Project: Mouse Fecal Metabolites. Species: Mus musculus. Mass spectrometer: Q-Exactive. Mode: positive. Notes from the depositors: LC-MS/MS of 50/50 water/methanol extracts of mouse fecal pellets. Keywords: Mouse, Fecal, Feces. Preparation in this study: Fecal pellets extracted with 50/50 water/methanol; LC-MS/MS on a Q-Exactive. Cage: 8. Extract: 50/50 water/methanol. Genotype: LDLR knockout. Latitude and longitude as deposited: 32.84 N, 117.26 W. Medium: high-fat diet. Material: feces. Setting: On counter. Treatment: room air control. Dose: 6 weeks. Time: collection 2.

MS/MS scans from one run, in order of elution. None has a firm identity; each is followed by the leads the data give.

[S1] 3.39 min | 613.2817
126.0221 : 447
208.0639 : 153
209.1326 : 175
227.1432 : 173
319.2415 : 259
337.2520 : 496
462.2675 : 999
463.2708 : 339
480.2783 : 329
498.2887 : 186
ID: [M+NH4]+ of C26H45NO10S2; a weak lead is 3-Sulfocholyltaurine, CC(CCC(=O)NCCS(=O)(=O)O)C1CCC2C3C(O)CC4CC(OS(=O)(=O)O)CCC4(C)C3CC(O)C12C or something close to it. Class: Steroids and steroid derivatives.
Chance of each structure for C26H45NO10S2 [M+NH4]+: 3-Sulfocholyltaurine, CC(CCC(=O)NCCS(=O)(=O)O)C1CCC2C3C(O)CC4CC(OS(=O)(=O)O)CCC4(C)C3CC(O)C12C 0.28 | CC(CCC(=O)NCCS(=O)(=O)O)C1CCC2C3C(OS(=O)(=O)O)CC4CC(O)CCC4(C)C3CC(O)C12C 0.14 | CC(CCC(=O)NCCS(=O)(=O)O)C1CCC2C3C(O)CC4CC(O)CCC4(C)C3CC(OS(=O)(=O)O)C12C (in silico) 0.03 | something else 0.55
Fragment ions: 480.2783 = C22H42NO10+ | 462.2675 = C22H40NO9+ | 227.1432 = C16H19O+ | 208.0639 = C7H14NO4S+ | 126.0221 = C2H8NO3S+

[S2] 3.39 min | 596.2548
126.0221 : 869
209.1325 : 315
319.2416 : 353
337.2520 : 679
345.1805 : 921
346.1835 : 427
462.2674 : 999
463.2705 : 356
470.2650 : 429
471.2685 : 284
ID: [M+H]+ of C26H45NO10S2; a weak lead is 3-Sulfocholyltaurine, CC(CCC(=O)NCCS(=O)(=O)O)C1CCC2C3C(O)CC4CC(OS(=O)(=O)O)CCC4(C)C3CC(O)C12C or something close to it.
Chance of each structure for C26H45NO10S2 [M+H]+: 3-Sulfocholyltaurine, CC(CCC(=O)NCCS(=O)(=O)O)C1CCC2C3C(O)CC4CC(OS(=O)(=O)O)CCC4(C)C3CC(O)C12C 0.14 | CC(CCC(=O)NCCS(=O)(=O)O)C1CCC2C3C(OS(=O)(=O)O)CC4CC(O)CCC4(C)C3CC(O)C12C 0.06 | CC(CCC(=O)NCCS(=O)(=O)O)C1CCC2C3C(OS(=O)(=O)O)C(O)C4CC(O)CCC4(C)C3CCC12C 0.03 | something else 0.77
Fragment ions: 462.2674 = C22H40NO9+ | 337.2520 = C24H33O+ | 319.2416 = C24H31+ | 209.1325 = C16H17+ | 126.0221 = C2H8NO3S+

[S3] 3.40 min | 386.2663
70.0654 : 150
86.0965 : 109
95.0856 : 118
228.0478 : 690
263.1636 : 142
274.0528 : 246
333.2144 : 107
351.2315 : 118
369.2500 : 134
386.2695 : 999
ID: Ion formula probably C24H36NO3+.
Fragment ions: 386.2695 = precursor | 351.2315 = C24H31O2+ (loss of H2O + NH3) | 263.1636 = C16H23O3+ | 95.0856 = C7H11+ | 86.0965 = C5H12N+ | 70.0654 = C4H8N+

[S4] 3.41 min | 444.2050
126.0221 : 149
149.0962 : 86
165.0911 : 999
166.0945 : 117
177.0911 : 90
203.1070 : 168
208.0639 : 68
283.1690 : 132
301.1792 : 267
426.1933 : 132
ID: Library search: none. No formula scored well. Losses from the precursor: H2O to 426.1933.

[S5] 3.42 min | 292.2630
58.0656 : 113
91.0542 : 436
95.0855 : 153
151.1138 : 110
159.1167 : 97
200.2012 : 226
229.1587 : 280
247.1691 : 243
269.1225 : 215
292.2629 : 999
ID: C19H34NO+; most likely C19H34NO as [M]+. No structure assigned.

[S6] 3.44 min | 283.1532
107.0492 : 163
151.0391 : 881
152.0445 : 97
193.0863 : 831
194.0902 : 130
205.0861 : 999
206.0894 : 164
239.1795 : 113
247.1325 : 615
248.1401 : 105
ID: C15H23O5+; most likely C15H22O5 as [M+H]+. No structure assigned.
Fragment ions: 248.1401 = C15H20O3+• | 247.1325 = C15H19O3+ (loss of 2 H2O) | 205.0861 = C12H13O3+ (loss of C3H10O2) | 193.0863 = C11H13O3+ (loss of C4H10O2) | 151.0391 = C8H7O3+ | 107.0492 = C7H7O+

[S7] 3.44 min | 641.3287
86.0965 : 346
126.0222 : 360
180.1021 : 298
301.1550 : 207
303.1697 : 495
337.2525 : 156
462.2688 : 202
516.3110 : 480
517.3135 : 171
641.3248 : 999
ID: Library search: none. No formula scored well. By mass alone: 86.0965 C5H12N+. Commonly read as 86.0965 (leucine or isoleucine immonium), though other structures fit.

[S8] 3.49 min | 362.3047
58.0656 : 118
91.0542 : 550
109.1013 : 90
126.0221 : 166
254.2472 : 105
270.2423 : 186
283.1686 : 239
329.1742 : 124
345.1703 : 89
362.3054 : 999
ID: Ion formula probably C23H40NO2+.
Fragment ions: 362.3054 = precursor | 270.2423 = C16H32NO2+ (loss of C7H8) | 254.2472 = C16H32NO+ | 109.1013 = C8H13+ | 91.0542 = C7H7+ | 58.0656 = C3H8N+

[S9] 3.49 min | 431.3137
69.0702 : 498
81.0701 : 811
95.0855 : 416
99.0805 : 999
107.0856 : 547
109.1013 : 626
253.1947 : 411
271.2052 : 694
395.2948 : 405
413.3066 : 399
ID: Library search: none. No formula scored well. Losses from the precursor: 2 H2O to 395.2948. By mass alone: 109.1013 C8H13+, 107.0856 C8H11+, 95.0855 C7H11+, 81.0701 C6H9+, 69.0702 C5H9+.

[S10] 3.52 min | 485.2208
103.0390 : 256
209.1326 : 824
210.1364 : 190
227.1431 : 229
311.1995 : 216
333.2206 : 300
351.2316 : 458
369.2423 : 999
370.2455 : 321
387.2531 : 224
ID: C24H37O8S+; most likely C24H36O8S as [M+H]+. No structure assigned.
Fragment ions: 387.2531 = C24H35O4+ (loss of H2O4S) | 311.1995 = C21H27O2+ | 227.1431 = C16H19O+ | 209.1326 = C16H17+ | 103.0390 = C4H7O3+

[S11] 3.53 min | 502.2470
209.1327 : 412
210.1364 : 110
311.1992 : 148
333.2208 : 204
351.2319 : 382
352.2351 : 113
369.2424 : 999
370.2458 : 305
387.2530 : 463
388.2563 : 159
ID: C24H40NO8S+; most likely C24H36O8S as [M+NH4]+. No structure assigned.

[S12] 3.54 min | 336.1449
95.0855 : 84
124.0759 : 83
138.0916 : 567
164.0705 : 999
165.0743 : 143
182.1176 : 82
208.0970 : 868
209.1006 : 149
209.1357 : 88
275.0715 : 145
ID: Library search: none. No formula scored well. By mass alone: 95.0855 C7H11+.

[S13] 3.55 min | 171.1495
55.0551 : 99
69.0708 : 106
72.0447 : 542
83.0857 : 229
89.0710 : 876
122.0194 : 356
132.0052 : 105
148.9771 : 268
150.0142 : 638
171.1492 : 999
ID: [M+H]+ of C9H18N2O; best candidate, uncertain: 3-Cyclohexyl-1,1-dimethylurea, CN(C)C(=O)NC1CCCCC1.
Chance of each structure for C9H18N2O [M+H]+: 3-Cyclohexyl-1,1-dimethylurea, CN(C)C(=O)NC1CCCCC1 0.61 | something else 0.39
Fragment ions: 171.1492 = precursor | 89.0710 = C3H9N2O+ (loss of C6H10) | 83.0857 = C6H11+ (loss of C3H8N2O) | 72.0447 = C3H6NO+ (loss of C6H13N) | 69.0708 = C5H9+ | 55.0551 = C4H7+

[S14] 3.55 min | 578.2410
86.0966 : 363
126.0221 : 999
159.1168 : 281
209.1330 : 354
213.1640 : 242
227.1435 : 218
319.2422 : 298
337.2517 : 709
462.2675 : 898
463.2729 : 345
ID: [M+H-H2O]+ of C26H45NO10S2; a weak lead is 3-Sulfocholyltaurine, CC(CCC(=O)NCCS(=O)(=O)O)C1CCC2C3C(O)CC4CC(OS(=O)(=O)O)CCC4(C)C3CC(O)C12C or something close to it. Class: Steroids and steroid derivatives.
Chance of each structure: 3-Sulfocholyltaurine, CC(CCC(=O)NCCS(=O)(=O)O)C1CCC2C3C(O)CC4CC(OS(=O)(=O)O)CCC4(C)C3CC(O)C12C as [M+H-H2O]+ 0.20 | CC(CCC(=O)NCCS(=O)(=O)O)C1CCC2C3C(OS(=O)(=O)O)CC4CC(O)CCC4(C)C3CC(O)C12C as [M+H-H2O]+ 0.07 | CC(CCC(=O)NCCS(=O)(=O)O)C1CCC2C3C(O)C=C4CC(OS(=O)(=O)O)CCC4(C)C3CCC12C as [M+H]+ 0.06 | something else 0.67
Fragment ions: 462.2675 = C22H40NO9+ | 337.2517 = C24H33O+ | 319.2422 = C24H31+ | 227.1435 = C16H19O+ | 213.1640 = C16H21+ | 209.1330 = C16H17+ | 159.1168 = C12H15+ | 126.0221 = C2H8NO3S+ | 86.0966 = C5H12N+

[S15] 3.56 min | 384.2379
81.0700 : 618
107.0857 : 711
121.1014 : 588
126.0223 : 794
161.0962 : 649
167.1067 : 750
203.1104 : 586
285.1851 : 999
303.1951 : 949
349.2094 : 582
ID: C20H34NO6+; most likely C20H30O6 as [M+NH4]+. No structure assigned.

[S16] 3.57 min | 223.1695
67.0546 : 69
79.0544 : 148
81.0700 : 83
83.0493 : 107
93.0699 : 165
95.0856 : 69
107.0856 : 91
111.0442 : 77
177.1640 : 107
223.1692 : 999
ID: C14H23O2+; most likely C14H22O2 as [M+H]+. No structure assigned.
Fragment ions: 223.1692 = precursor | 177.1640 = C13H21+ (loss of CH2O2) | 111.0442 = C6H7O2+ | 107.0856 = C8H11+ | 95.0856 = C7H11+ | 93.0699 = C7H9+ | 83.0493 = C5H7O+ | 81.0700 = C6H9+ | 79.0544 = C6H7+ | 67.0546 = C5H7+

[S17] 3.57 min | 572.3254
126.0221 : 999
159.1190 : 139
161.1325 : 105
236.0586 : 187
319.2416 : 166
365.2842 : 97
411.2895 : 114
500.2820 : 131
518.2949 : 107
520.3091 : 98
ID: C29H50NO8S+; most likely C29H49NO8S as [M+H]+. No structure assigned.
Fragment ions: 518.2949 = C29H44NO5S+ (loss of 3 H2O) | 500.2820 = C29H42NO4S+ (loss of H8O4) | 411.2895 = C27H39O3+ | 365.2842 = C26H37O+ | 236.0586 = C8H14NO5S+ | 161.1325 = C12H17+ | 126.0221 = C2H8NO3S+

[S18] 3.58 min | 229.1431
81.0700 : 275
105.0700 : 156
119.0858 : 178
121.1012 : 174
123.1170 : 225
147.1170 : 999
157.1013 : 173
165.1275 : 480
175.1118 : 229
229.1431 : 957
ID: Likely the lipid FA 12:2;O2 (C12H20O4, [M+H]+).
Fragment ions: 229.1431 = precursor | 175.1118 = C12H15O+ (loss of 3 H2O) | 165.1275 = C11H17O+ (loss of CH2O2 + H2O) | 157.1013 = C12H13+ (loss of H8O4) | 147.1170 = C11H15+ (loss of CH6O4) | 123.1170 = C9H15+ | 121.1012 = C9H13+ | 119.0858 = C9H11+ | 105.0700 = C8H9+ | 81.0700 = C6H9+

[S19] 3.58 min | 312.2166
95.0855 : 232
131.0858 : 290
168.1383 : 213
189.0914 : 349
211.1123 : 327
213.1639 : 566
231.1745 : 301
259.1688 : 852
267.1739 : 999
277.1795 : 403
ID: Composition C17H30NO4+; not identified further.
Fragment ions: 277.1795 = C17H25O3+ (loss of H2O + NH3) | 259.1688 = C17H23O2+ (loss of 2 H2O + NH3) | 231.1745 = C16H23O+ (loss of CH7NO3) | 213.1639 = C16H21+ (loss of CH9NO4) | 168.1383 = C10H18NO+ | 131.0858 = C10H11+ | 95.0855 = C7H11+

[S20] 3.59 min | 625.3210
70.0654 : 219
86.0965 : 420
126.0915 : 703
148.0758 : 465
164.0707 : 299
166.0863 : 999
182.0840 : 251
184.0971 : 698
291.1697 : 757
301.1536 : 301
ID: Ion formula probably C33H45N4O8+.
Fragment ions: 301.1536 = C17H21N2O3+ | 291.1697 = C16H23N2O3+ | 184.0971 = C9H14NO3+ | 182.0840 = C12H10N2+• | 166.0863 = C9H12NO2+ | 164.0707 = C9H10NO2+ | 148.0758 = C9H10NO+ | 126.0915 = C7H12NO+ | 86.0965 = C5H12N+ | 70.0654 = C4H8N+

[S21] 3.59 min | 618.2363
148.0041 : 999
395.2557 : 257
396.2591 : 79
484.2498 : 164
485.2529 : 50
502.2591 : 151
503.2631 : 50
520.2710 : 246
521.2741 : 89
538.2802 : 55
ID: [M+Na]+ of C26H45NO10S2; a weak lead is 3-Sulfocholyltaurine, CC(CCC(=O)NCCS(=O)(=O)O)C1CCC2C3C(O)CC4CC(OS(=O)(=O)O)CCC4(C)C3CC(O)C12C or something close to it.
Chance of each structure for C26H45NO10S2 [M+Na]+: 3-Sulfocholyltaurine, CC(CCC(=O)NCCS(=O)(=O)O)C1CCC2C3C(O)CC4CC(OS(=O)(=O)O)CCC4(C)C3CC(O)C12C 0.14 | CC(CCC(=O)NCCS(=O)(=O)O)C1CCC2C3C(OS(=O)(=O)O)CC4CC(O)CCC4(C)C3CC(O)C12C 0.09 | CC(CCC(=O)NCCS(=O)(=O)O)C1CCC2C3C(OS(=O)(=O)O)C(O)C4CC(O)CCC4(C)C3CCC12C 0.07 | something else 0.70
Fragment ions: 538.2802 = C26H45NNaO7S+ (loss of SO3) | 520.2710 = C26H43NNaO6S+ (loss of H2O4S) | 148.0041 = C2H7NNaO3S+

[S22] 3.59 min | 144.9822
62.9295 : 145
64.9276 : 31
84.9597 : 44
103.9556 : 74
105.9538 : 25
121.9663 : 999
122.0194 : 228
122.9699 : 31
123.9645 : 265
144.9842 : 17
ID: Likely inorganic or metal-containing ion.

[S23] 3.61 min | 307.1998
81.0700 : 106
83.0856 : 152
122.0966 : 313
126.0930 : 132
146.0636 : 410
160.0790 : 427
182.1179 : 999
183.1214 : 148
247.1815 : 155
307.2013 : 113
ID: C17H27N2O3+; most likely C17H26N2O3 as [M+H]+. No structure assigned.
Fragment ions: 307.2013 = precursor | 247.1815 = C15H23N2O+ (loss of C2H4O2) | 182.1179 = C10H16NO2+ | 122.0966 = C8H12N+ | 83.0856 = C6H11+ | 81.0700 = C6H9+

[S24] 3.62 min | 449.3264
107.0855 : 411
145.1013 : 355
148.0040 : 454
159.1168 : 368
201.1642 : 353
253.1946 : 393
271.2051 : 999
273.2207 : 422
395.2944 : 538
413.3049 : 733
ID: Composition C27H45O5+; not identified further. Class: Steroids and steroid derivatives. This scan alone may not settle the call.
Chance of each structure for C27H44O5 [M+H]+: CC1CCC2(OC1)OC1CC3C4CC(O)C5CC(O)CCC5(C)C4CCC3(C)C1C2(C)O 0.13 | something else 0.87
Fragment ions: 413.3049 = C27H41O3+ (loss of 2 H2O) | 395.2944 = C27H39O2+ (loss of 3 H2O) | 273.2207 = C19H29O+ | 271.2051 = C19H27O+ | 201.1642 = C15H21+ | 159.1168 = C12H15+ | 145.1013 = C11H13+ | 107.0855 = C8H11+

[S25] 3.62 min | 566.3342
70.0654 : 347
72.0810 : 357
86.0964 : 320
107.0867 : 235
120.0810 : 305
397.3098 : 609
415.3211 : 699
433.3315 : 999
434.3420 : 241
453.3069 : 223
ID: Ion formula probably C27H52NO9S+. Another ion of the same compound would help confirm this.

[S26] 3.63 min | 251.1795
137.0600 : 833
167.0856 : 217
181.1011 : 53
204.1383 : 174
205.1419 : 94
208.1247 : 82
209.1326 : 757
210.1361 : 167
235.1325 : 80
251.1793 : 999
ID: Ion formula probably C19H23+. Possibly formed in the source.

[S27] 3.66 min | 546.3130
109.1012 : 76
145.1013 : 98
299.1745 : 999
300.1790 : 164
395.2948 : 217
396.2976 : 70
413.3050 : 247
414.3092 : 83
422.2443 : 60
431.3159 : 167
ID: Ion formula probably C24H44N5O9+. The call may need more than this one scan.
Fragment ions: 299.1745 = C18H23N2O2+ | 145.1013 = C11H13+ | 109.1012 = C8H13+

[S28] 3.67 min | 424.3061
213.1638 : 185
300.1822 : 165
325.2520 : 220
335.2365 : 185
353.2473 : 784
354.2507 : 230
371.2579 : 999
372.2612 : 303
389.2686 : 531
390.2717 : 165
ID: [M+NH4]+ of C24H38O5; probably 3-alpha-7-beta-12-keto, CC(CCC(=O)O)C1CCC2C3C(O)CC4CC(O)CCC4(C)C3CC(=O)C12C or a near isomer.
Chance of each structure for C24H38O5 [M+NH4]+: 3-alpha-7-beta-12-keto, CC(CCC(=O)O)C1CCC2C3C(O)CC4CC(O)CCC4(C)C3CC(=O)C12C 0.47 | CC(CCC(=O)O)C1CCC2C3C(=O)C(O)C4CC(O)CCC4(C)C3CCC12C 0.05 | 3alpha,12beta-Dihydroxy-11-oxo-5beta-cholan-24-oic Acid, CC(CCC(=O)O)C1CCC2C3CCC4CC(O)CCC4(C)C3C(=O)C(O)C12C 0.04 | CC(CCC(=O)O)C1CCC2C3OC(=O)CC4CC(O)CCC4(C)C3CCC12C 0.03 | CC(CCC(=O)O)C1CC(=O)C2C3CCC4CC(O)CCC4(C)C3CC(O)C12C 0.03 | something else 0.38
Fragment ions: 389.2686 = C24H37O4+ (loss of H2O + NH3) | 371.2579 = C24H35O3+ (loss of 2 H2O + NH3) | 353.2473 = C24H33O2+ (loss of H9NO3) | 335.2365 = C24H31O+ (loss of H11NO4) | 325.2520 = C23H33O+ (loss of CH9NO4) | 300.1822 = C15H26NO5+ | 213.1638 = C16H21+

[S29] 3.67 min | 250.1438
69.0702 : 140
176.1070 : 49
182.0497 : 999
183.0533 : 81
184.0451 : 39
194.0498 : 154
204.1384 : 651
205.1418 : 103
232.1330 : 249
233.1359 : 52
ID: Composition C14H20NO3+; not identified further.

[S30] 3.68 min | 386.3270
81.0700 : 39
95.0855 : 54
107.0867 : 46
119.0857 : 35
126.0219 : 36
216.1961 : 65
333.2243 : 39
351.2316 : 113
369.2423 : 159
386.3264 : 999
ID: Ion formula probably C22H44NO4+.

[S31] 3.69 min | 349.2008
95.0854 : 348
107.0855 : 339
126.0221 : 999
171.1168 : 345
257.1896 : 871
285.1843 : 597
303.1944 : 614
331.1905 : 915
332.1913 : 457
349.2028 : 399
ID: C20H29O5+; most likely C20H28O5 as [M+H]+. No structure assigned.
Chance of each structure for C20H28O5 [M+H]+: Gibberellin A53, C=C1CC23CC1(O)CCC2C1(C)CCCC(C)(C(=O)O)C1C3C(=O)O 0.12 | something else 0.88
Fragment ions: 349.2028 = precursor | 331.1905 = C20H27O4+ (loss of H2O) | 303.1944 = C19H27O3+ (loss of CH2O2) | 285.1843 = C19H25O2+ (loss of CH2O2 + H2O) | 257.1896 = C18H25O+ (loss of C2H4O4) | 171.1168 = C13H15+ | 107.0855 = C8H11+ | 95.0854 = C7H11+

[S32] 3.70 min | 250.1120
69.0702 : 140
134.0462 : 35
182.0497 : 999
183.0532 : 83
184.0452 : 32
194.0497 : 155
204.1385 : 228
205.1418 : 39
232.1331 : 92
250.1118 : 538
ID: [M+H]+ of C11H15N5S; best candidate, uncertain: N-(3-methylbut-2-enyl)-2-methylsulfanyl-7H-purin-6-amine, CSc1nc(NCC=C(C)C)c2[nH]cnc2n1. Class: Imidazopyrimidines.
Chance of each structure for C11H15N5S [M+H]+: N-(3-methylbut-2-enyl)-2-methylsulfanyl-7H-purin-6-amine, CSc1nc(NCC=C(C)C)c2[nH]cnc2n1 0.69 | something else 0.31
Fragment ions: 250.1118 = precursor | 194.0497 = C7H8N5S+ (loss of C4H8) | 182.0497 = C6H8N5S+ (loss of C5H8) | 69.0702 = C5H9+

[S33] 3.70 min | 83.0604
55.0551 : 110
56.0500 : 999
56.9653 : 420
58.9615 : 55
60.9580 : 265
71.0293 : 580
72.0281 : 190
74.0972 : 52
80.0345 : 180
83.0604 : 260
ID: Composition C4H7N2+; not identified further. This scan alone may not settle the call. Some main peaks are unassigned, so the spectrum may be mixed.

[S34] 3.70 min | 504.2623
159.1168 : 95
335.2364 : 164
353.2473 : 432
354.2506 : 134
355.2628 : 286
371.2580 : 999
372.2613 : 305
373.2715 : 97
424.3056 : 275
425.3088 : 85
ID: Composition C24H42NO8S+; not identified further. This scan alone may not settle the call.
